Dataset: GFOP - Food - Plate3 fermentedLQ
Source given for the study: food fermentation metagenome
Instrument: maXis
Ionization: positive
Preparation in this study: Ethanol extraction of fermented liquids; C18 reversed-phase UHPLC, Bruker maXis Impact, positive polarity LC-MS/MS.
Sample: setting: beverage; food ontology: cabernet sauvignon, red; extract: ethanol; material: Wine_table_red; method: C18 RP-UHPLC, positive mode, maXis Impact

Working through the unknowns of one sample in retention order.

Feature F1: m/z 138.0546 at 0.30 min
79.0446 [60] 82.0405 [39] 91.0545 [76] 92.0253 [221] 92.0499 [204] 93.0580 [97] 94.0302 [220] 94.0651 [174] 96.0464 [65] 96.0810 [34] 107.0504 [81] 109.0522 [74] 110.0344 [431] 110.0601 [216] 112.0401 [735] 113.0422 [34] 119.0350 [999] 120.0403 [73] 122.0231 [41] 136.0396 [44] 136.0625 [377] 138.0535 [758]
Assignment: The ion is C7H8NO2+. This scan alone may not settle the call.

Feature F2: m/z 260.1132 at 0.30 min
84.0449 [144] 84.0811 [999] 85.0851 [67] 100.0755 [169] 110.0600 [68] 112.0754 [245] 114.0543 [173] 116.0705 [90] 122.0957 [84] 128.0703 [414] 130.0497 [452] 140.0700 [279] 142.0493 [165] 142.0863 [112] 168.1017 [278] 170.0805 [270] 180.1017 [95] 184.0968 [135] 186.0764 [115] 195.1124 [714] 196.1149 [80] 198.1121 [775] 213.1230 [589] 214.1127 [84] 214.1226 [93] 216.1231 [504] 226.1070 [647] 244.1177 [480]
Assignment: Best ion formula, uncertain: C11H18NO6+. Confidence 0.70.
Peak formulas, by exact mass: 216.1231 C10H18NO4+ (CO2 lost) | 198.1121 C10H16NO3+ (CH2O3 lost) | 186.0764 C8H12NO4+ (C3H6O2 lost) | 184.0968 C9H14NO3+ (C2H4O3 lost) | 180.1017 C10H14NO2+ (CH4O4 lost) | 170.0805 C8H12NO3+ (C3H6O3 lost) | 168.1017 C9H14NO2+ (C2H4O4 lost) | 142.0863 C7H12NO2+ (C4H6O4 lost) | 142.0493 C6H8NO3+ (C5H10O3 lost) | 140.0700 C7H10NO2+ (C4H8O4 lost) | 130.0497 C5H8NO3+ (C6H10O3 lost) | 128.0703 C6H10NO2+ (C5H8O4 lost) | 122.0957 C8H12N+ (C3H6O6 lost) | 116.0705 C5H10NO2+ (C6H8O4 lost) | 114.0543 C5H8NO2+ (C6H10O4 lost) | 112.0754 C6H10NO+ (C5H8O5 lost) | 110.0600 C6H8NO+ (C5H10O5 lost) | 100.0755 C5H10NO+ (C6H8O5 lost) | 84.0811 C5H10N+ (C6H8O6 lost) | 84.0449 C4H6NO+ (C7H12O5 lost)

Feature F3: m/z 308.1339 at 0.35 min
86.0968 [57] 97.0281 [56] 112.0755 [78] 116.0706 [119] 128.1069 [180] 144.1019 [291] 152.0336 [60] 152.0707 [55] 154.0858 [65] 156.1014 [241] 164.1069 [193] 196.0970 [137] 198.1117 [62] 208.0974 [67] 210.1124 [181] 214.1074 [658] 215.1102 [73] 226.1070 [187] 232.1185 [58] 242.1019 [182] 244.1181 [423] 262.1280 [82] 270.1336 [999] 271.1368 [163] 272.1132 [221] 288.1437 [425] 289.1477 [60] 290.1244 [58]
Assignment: C12H22NO8+; most likely C12H21NO8 as [M+H]+. No structure assigned. Likely class: Carboxylic acids and derivatives. Confidence 0.97.
Peak formulas, by exact mass: 272.1132 C12H18NO6+ (2 H2O lost) | 262.1280 C11H20NO6+ (CH2O2 lost) | 244.1181 C11H18NO5+ (CH2O2 + H2O lost) | 242.1019 C11H16NO5+ (CH6O3 lost) | 232.1185 C10H18NO5+ (C2H4O3 lost) | 226.1070 C11H16NO4+ (CH6O4 lost) | 214.1074 C10H16NO4+ (C2H6O4 lost) | 210.1124 C11H16NO3+ (CH6O5 lost) | 208.0974 C11H14NO3+ (CH8O5 lost) | 198.1117 C10H16NO3+ (C2H6O5 lost) | 196.0970 C10H14NO3+ (C2H8O5 lost) | 164.1069 C10H14NO+ (C2H8O7 lost) | 156.1014 C8H14NO2+ (C4H8O6 lost) | 154.0858 C8H12NO2+ (C4H10O6 lost) | 152.0707 C8H10NO2+ (C4H12O6 lost) | 152.0336 C7H6NO3+ (C5H16O5 lost) | 144.1019 C7H14NO2+ (C5H8O6 lost) | 128.1069 C7H14NO+ (C5H8O7 lost) | 116.0706 C5H10NO2+ (C7H12O6 lost) | 112.0755 C6H10NO+ (C6H12O7 lost) | 97.0281 C5H5O2+ | 86.0968 C5H12N+
Chance of each structure for C12H21NO8 [M+H]+: CC(C)CC(NC(=O)C(O)C(O)C(O)C(O)C=O)C(=O)O (in silico), p=5% | CC(C)CC(NC(=O)C1OC(O)C(O)C(O)C1O)C(=O)O (in silico), p=5% | not listed, p=90%

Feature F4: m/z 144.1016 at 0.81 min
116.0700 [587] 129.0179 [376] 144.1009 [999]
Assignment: Best ion formula, uncertain: C7H14NO2+. May be an in-source fragment. Confidence 0.86.
Peak formulas, by exact mass: 144.1009 precursor | 116.0700 C5H10NO2+ (C2H4 lost)

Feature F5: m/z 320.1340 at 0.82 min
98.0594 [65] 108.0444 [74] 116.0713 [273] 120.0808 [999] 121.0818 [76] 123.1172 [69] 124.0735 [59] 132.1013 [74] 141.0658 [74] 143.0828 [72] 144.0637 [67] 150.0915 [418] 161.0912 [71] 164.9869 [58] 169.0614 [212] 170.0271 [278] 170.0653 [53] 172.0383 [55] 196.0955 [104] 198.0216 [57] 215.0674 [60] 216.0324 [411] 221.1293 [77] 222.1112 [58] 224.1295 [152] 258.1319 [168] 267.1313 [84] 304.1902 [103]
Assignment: Best ion formula, uncertain: C13H22NO8+. Confidence 0.53.
Peak formulas, by exact mass: 222.1112 C12H16NO3+ (CH6O5 lost) | 172.0383 C10H6NO2+ (C3H16O6 lost) | 150.0915 C9H12NO+ (C4H10O7 lost) | 132.1013 C6H14NO2+ (C7H8O6 lost) | 123.1172 C9H15+ (C4H7NO8 lost) | 120.0808 C8H10N+ | 116.0713 C5H10NO2+ | 108.0444 C6H6NO+ | 98.0594 C5H8NO+

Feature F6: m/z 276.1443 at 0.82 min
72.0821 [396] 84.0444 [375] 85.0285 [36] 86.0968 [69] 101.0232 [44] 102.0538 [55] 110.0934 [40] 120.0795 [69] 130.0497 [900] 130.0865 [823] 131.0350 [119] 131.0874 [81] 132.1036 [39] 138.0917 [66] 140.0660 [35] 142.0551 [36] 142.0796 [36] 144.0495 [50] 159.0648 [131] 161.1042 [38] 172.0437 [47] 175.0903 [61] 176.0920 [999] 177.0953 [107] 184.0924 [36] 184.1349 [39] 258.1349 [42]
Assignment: C12H22NO6+; most likely C12H21NO6 as [M+H]+. No structure assigned. Likely class: Carboxylic acids and derivatives. Confidence 0.81.
Peak formulas, by exact mass: 176.0920 C7H14NO4+ (C5H8O2 lost) | 159.0648 C7H11O4+ (C5H11NO2 lost) | 138.0917 C8H12NO+ (C4H10O5 lost) | 130.0865 C6H12NO2+ (C6H10O4 lost) | 130.0497 C5H8NO3+ (C7H14O3 lost) | 101.0232 C4H5O3+ (C8H17NO3 lost) | 86.0968 C5H12N+ (C7H10O6 lost) | 84.0444 C4H6NO+ (C8H16O5 lost)

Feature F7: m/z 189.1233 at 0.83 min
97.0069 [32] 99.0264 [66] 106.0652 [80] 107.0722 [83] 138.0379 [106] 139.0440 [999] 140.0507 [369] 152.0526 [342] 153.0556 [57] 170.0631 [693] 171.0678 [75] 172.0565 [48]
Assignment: C8H17N2O3+; most likely C8H16N2O3 as [M+H]+. No structure assigned. Some main peaks are unassigned, so the spectrum may be mixed.

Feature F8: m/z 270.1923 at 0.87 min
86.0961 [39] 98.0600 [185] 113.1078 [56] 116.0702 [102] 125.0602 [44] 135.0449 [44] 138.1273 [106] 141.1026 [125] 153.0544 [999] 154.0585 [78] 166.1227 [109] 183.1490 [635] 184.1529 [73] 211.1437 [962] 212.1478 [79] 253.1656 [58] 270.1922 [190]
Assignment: The ion is C12H24N5O2+. Likely class: Carboxylic acids and derivatives. Confidence 1.00.
Peak formulas, by exact mass: 270.1922 precursor | 253.1656 C12H21N4O2+ (NH3 lost) | 211.1437 C11H19N2O2+ (CH5N3 lost) | 183.1490 C10H19N2O+ (C2H5N3O lost) | 166.1227 C10H16NO+ (C2H8N4O lost) | 141.1026 C7H13N2O+ (C5H11N3O lost) | 138.1273 C9H16N+ (C3H8N4O2 lost) | 125.0602 C7H9O2+ (C5H15N5 lost) | 116.0702 C5H10NO2+ (C7H14N4 lost) | 113.1078 C6H13N2+ (C6H11N3O2 lost) | 98.0600 C5H8NO+ (C7H16N4O lost)

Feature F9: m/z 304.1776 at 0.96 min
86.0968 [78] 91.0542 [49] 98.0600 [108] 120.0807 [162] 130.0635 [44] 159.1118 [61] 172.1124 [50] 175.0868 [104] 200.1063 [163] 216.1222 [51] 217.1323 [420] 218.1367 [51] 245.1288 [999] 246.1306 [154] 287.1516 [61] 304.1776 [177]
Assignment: [M+H]+ of C15H21N5O2; probably N=C(N)NCCCC1NC(=O)C(Cc2ccccc2)NC1=O or a near isomer. Likely class: Carboxylic acids and derivatives. Confidence 0.74.
Peak formulas, by exact mass: 304.1776 precursor | 245.1288 C14H17N2O2+ (CH5N3 lost) | 200.1063 C13H14NO+ (C2H8N4O lost) | 175.0868 C10H11N2O+ (C5H11N3O lost) | 172.1124 C12H14N+ (C3H8N4O2 lost) | 159.1118 C7H15N2O2+ (C8H7N3 lost) | 120.0807 C8H10N+ (C7H12N4O2 lost) | 98.0600 C5H8NO+ | 91.0542 C7H7+ | 86.0968 C5H12N+
Chance of each structure for C15H21N5O2 [M+H]+: N=C(N)NCCCC1NC(=O)C(Cc2ccccc2)NC1=O, p=74% | not listed, p=26%

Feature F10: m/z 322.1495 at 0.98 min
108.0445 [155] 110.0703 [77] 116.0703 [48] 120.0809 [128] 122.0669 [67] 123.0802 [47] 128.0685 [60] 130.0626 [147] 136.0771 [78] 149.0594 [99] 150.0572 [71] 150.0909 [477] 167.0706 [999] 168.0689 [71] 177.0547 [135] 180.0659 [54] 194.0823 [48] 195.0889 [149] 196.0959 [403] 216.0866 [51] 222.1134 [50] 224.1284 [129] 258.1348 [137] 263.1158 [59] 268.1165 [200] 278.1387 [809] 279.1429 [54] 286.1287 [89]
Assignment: Best ion formula, uncertain: C13H24NO8+. Confidence 0.53.
Peak formulas, by exact mass: 286.1287 C13H20NO6+ (2 H2O lost) | 224.1284 C12H18NO3+ (CH6O5 lost) | 216.0866 C9H14NO5+ (C4H10O3 lost) | 196.0959 C10H14NO3+ (C3H10O5 lost) | 195.0889 C10H13NO3+• | 177.0547 C10H9O3+ (C3H15NO5 lost) | 167.0706 C9H11O3+ (C4H13NO5 lost) | 150.0909 C9H12NO+ (C4H12O7 lost) | 149.0594 C9H9O2+ (C4H15NO6 lost) | 123.0802 C8H11O+ (C5H13NO7 lost) | 120.0809 C8H10N+ | 116.0703 C5H10NO2+ | 108.0445 C6H6NO+

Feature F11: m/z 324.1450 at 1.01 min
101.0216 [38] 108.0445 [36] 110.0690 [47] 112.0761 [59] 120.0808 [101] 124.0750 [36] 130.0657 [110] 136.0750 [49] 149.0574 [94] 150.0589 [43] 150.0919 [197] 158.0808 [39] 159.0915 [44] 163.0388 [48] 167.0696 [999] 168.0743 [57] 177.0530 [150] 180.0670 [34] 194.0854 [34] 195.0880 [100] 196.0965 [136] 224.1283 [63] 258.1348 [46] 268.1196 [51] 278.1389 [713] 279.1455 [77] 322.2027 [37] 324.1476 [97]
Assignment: Precursor loses CH2O2 to 278.1389. Small ions: 120.0808 C8H10N+.

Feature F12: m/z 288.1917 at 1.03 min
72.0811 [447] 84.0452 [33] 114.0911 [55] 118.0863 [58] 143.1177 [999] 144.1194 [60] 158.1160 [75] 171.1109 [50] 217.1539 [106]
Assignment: [M+H]+ of C13H25N3O4; a weak lead is Ala-Val-Val, CC(N)C(=O)NC(C(=O)NC(C(=O)O)C(C)C)C(C)C or something close to it. Confidence 0.60.
Peak formulas, by exact mass: 217.1539 C10H21N2O3+ (C3H5NO lost) | 143.1177 C7H15N2O+ (C6H11NO3 lost) | 118.0863 C5H12NO2+ (C8H14N2O2 lost) | 114.0911 C6H12NO+ (C7H14N2O3 lost) | 72.0811 C4H10N+
Chance of each structure for C13H25N3O4 [M+H]+: Ala-Val-Val, CC(N)C(=O)NC(C(=O)NC(C(=O)O)C(C)C)C(C)C, p=60% | not listed, p=40%

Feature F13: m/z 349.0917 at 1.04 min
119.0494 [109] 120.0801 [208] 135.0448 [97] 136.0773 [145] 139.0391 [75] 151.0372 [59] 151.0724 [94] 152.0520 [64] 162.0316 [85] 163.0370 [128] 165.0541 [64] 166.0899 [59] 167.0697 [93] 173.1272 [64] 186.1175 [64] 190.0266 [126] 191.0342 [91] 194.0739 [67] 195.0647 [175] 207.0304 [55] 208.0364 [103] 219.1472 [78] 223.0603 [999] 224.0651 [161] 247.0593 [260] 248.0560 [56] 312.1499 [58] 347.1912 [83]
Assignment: Small ions: 139.0391 C7H7O3+, 120.0801 C8H10N+.

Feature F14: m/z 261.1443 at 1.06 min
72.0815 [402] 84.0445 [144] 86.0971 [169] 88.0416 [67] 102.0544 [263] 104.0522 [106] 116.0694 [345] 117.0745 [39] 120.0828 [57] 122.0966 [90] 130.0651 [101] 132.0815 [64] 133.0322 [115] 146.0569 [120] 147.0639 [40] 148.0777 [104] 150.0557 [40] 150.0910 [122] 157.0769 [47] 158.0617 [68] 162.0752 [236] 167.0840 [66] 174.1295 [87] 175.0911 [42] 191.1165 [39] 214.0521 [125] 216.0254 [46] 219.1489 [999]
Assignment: The ion is C11H21N2O5+. This scan alone may not settle the call.

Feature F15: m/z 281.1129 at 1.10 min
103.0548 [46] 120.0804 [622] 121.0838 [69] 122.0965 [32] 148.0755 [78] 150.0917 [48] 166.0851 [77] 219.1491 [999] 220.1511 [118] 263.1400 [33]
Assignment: The ion is C13H17N2O5+. This scan alone may not settle the call. Some main peaks are unassigned, so the spectrum may be mixed.

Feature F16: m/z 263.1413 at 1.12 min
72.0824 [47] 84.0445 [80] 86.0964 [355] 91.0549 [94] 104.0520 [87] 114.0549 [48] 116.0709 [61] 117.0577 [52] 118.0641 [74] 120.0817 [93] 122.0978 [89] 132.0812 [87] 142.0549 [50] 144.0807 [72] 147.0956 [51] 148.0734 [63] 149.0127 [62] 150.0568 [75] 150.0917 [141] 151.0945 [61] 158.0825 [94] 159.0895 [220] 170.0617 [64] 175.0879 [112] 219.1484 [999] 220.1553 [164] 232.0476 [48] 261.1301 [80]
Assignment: Small ions: 150.0917 C9H12NO+, 116.0709 C5H10NO2+, 86.0964 C5H12N+, 84.0445 C4H6NO+.

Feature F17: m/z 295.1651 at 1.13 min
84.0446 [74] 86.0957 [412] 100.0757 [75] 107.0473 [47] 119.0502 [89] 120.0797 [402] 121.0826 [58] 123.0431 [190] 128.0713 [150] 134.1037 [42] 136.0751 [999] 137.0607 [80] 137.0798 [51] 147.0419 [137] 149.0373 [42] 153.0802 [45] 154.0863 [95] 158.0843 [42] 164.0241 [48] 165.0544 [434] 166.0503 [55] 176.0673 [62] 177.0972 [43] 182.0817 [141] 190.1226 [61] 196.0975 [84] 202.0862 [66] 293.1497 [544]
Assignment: [M+H]+ of C15H22N2O4; a weak lead is H-Leu-Tyr-OH, CC(C)CC(N)C(=O)NC(Cc1ccc(O)cc1)C(=O)O or something close to it. Likely class: Carboxylic acids and derivatives. Confidence 0.53.
Peak formulas, by exact mass: 202.0862 C12H12NO2+ (C3H11NO2 lost) | 196.0975 C10H14NO3+ (C5H9NO lost) | 190.1226 C12H16NO+ (C3H7NO3 lost) | 182.0817 C9H12NO3+ (C6H11NO lost) | 166.0503 C8H8NO3+ (C7H15NO lost) | 165.0544 C9H9O3+ (C6H14N2O lost) | 154.0863 C8H12NO2+ (C7H11NO2 lost) | 136.0751 C8H10NO+ (C7H13NO3 lost) | 128.0713 C6H10NO2+ (C9H13NO2 lost) | 123.0431 C7H7O2+ (C8H16N2O2 lost) | 120.0797 C8H10N+ (C7H13NO4 lost) | 100.0757 C5H10NO+ (C10H13NO3 lost) | 86.0957 C5H12N+ | 84.0446 C4H6NO+
Chance of each structure for C15H22N2O4 [M+H]+: H-Leu-Tyr-OH, CC(C)CC(N)C(=O)NC(Cc1ccc(O)cc1)C(=O)O, p=53% | Ile-Tyr, CCC(C)C(N)C(=O)NC(Cc1ccc(O)cc1)C(=O)O, p=9% | not listed, p=38%

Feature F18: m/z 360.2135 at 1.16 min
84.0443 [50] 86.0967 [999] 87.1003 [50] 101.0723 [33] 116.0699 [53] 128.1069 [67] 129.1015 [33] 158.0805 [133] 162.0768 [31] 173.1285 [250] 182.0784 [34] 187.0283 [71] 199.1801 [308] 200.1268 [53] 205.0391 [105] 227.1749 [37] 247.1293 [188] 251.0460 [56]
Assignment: Best ion formula, uncertain: C16H30N3O6+. Confidence 0.56.
Peak formulas, by exact mass: 247.1293 C10H19N2O5+ (C6H11NO lost) | 200.1268 C10H18NO3+ (C6H12N2O3 lost) | 199.1801 C11H23N2O+ (C5H7NO5 lost) | 173.1285 C8H17N2O2+ (C8H13NO4 lost) | 158.0805 C7H12NO3+ | 128.1069 C7H14NO+ | 116.0699 C5H10NO2+ | 86.0967 C5H12N+ | 84.0443 C4H6NO+
Chance of each structure for C16H29N3O6 [M+H]+: Ile-Ile-Asp, CCC(C)C(N)C(=O)NC(C(=O)NC(CC(=O)O)C(=O)O)C(C)CC, p=14% | Leu-Leu-Asp, CC(C)CC(N)C(=O)NC(CC(C)C)C(=O)NC(CC(=O)O)C(=O)O, p=9% | Leu-Asp-Leu, CC(C)CC(N)C(=O)NC(CC(=O)O)C(=O)NC(CC(C)C)C(=O)O, p=9% | Leu-Ile-Asp, CCC(C)C(NC(=O)C(N)CC(C)C)C(=O)NC(CC(=O)O)C(=O)O, p=5% | Leu-Asp-Ile, CCC(C)C(NC(=O)C(CC(=O)O)NC(=O)C(N)CC(C)C)C(=O)O, p=5% | not listed, p=58%

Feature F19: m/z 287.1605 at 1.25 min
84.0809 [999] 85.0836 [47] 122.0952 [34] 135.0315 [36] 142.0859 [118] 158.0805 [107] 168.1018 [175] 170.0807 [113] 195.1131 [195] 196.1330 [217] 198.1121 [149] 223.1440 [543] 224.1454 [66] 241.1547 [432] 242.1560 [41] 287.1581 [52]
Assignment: Best ion formula, uncertain: C13H23N2O5+. Likely class: Carboxylic acids and derivatives. Confidence 0.76.
Peak formulas, by exact mass: 287.1581 precursor | 241.1547 C12H21N2O3+ (CH2O2 lost) | 223.1440 C12H19N2O2+ (CH2O2 + H2O lost) | 198.1121 C10H16NO3+ (C3H7NO2 lost) | 196.1330 C11H18NO2+ (C2H5NO3 lost) | 195.1131 C10H15N2O2+ (C3H8O3 lost) | 170.0807 C8H12NO3+ (C5H11NO2 lost) | 168.1018 C9H14NO2+ (C4H9NO3 lost) | 158.0805 C7H12NO3+ (C6H11NO2 lost) | 142.0859 C7H12NO2+ (C6H11NO3 lost) | 84.0809 C5H10N+
